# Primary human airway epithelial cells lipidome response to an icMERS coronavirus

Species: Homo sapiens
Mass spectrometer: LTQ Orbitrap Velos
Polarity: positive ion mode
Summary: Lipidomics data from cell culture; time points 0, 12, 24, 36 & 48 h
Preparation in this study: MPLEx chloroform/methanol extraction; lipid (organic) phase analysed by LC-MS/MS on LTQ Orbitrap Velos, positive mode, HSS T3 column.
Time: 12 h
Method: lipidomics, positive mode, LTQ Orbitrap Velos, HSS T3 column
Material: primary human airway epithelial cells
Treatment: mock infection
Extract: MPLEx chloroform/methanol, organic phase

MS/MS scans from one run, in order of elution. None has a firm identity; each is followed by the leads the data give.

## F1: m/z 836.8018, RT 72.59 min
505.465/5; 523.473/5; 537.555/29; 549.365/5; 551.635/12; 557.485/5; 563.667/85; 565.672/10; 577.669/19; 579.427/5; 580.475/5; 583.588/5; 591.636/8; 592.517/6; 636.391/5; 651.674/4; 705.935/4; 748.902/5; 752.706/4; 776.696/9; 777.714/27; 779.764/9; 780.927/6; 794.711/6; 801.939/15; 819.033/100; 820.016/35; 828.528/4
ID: Tentative composition C53H106NO5+.

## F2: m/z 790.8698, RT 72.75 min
520.581/1 C36H74N+; 534.597/10 C37H76N+; 535.600/3; 538.591/1 C36H76NO+; 562.628/1 C39H80N+; 772.862/3 C54H110N+ (loss of H2O); 773.866/2; 790.872/100 precursor
ID: Ion C54H112NO+, likely [M+H]+ of C54H111NO; structure open. Confidence 0.72.
Structure candidates for C54H111NO [M+H]+, most likely first: N,N-dioctadecyloctadecan-1-amine oxide, CCCCCCCCCCCCCCCCCC[N+]([O-])(CCCCCCCCCCCCCCCCCC)CCCCCCCCCCCCCCCCCC 0.48; not listed 0.52

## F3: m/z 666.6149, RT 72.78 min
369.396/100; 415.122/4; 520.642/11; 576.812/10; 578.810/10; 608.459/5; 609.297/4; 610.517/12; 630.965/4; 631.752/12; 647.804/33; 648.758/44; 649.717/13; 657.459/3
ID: Tentative composition C45H80NO2+. Another ion of the same compound would help confirm this.
